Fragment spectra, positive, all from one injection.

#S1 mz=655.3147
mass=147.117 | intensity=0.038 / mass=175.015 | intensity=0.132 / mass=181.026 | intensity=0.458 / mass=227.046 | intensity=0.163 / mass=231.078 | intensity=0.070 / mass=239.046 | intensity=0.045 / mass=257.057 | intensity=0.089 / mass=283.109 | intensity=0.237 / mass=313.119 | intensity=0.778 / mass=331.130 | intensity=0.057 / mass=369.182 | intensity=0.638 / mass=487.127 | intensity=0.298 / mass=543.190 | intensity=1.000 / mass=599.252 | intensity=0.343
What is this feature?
Precursor loses C4H8 to 599.252. Ranked ion formulas (unconfirmed): C40H44N2NaO5+ 0.19. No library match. It comes off at 930 s.

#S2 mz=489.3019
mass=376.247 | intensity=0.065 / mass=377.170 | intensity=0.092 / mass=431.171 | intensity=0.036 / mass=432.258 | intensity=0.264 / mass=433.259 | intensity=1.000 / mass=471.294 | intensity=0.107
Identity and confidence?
Ion formula probably C29H44O4P+. The selected precursor is its M+2 isotope peak. It comes off at 930 s.

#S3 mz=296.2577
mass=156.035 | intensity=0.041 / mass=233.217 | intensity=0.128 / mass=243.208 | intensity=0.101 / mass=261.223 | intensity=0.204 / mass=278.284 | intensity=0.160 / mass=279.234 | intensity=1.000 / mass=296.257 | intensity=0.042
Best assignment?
Ion formula probably C18H34NO2+. It comes off at 960 s.

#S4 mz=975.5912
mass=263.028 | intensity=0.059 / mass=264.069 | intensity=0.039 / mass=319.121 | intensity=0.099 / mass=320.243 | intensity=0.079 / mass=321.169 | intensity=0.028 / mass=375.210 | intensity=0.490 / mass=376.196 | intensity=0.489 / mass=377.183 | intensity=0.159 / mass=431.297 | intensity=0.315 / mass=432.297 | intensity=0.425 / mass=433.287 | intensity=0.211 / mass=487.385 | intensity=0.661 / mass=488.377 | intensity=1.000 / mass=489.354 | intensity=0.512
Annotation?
Ion formula probably C58H87O8P2+. The selected precursor is its M+2 isotope peak. It comes off at 945 s.

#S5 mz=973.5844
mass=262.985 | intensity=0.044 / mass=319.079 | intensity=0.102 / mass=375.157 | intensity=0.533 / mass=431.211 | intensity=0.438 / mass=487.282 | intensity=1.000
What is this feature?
Ion formula probably C58H87O8P2+. A better scan would help confirm this. It comes off at 943 s.

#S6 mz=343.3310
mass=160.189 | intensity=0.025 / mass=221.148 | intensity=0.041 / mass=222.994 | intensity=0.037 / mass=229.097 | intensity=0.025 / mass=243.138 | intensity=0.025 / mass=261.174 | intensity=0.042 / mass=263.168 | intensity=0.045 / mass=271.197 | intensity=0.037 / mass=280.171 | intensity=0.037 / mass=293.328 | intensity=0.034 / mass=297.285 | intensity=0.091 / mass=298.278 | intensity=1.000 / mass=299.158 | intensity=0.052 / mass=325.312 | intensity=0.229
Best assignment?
Ion formula probably C20H43N2O2+. A better scan would help confirm this. Some main peaks are unassigned, so the spectrum may be mixed. It comes off at 959 s.

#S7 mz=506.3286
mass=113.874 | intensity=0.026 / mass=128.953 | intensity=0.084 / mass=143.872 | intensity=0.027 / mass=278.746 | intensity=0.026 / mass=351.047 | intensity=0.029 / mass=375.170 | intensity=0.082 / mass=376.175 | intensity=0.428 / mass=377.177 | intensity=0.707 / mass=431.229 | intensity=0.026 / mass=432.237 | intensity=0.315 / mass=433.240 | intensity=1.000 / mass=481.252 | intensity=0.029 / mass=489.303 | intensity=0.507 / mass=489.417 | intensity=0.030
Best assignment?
Precursor loses NH3 to 489.303. Ranked ion formulas (unconfirmed): C29H48NO4S+ 0.52; C32H45ClN3+ 0.09. Under C29H48NO4S+: fragment formulas: 489.303 C29H45O4S+, 433.240 C25H37O4S+, 377.177 C21H29O4S+. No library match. It comes off at 927 s.

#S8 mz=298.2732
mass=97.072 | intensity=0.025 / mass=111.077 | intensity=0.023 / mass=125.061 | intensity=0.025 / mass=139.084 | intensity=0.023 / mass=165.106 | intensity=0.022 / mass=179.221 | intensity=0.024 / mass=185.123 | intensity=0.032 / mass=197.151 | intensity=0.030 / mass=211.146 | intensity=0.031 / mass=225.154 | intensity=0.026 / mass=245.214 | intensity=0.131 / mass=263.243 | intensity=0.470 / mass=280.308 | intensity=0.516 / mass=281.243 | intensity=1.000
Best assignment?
The ion is C18H36NO2+. A better scan would help confirm this. It comes off at 951 s.

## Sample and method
Organism: Homo sapiens
Mass spectrometer: LTQ Orbitrap Velos
This injection: time: 12 hours; method: lipidomics, positive mode; treatment: MERS-CoV delta35 mutant infection; material: Calu-3 2B4 cells
Data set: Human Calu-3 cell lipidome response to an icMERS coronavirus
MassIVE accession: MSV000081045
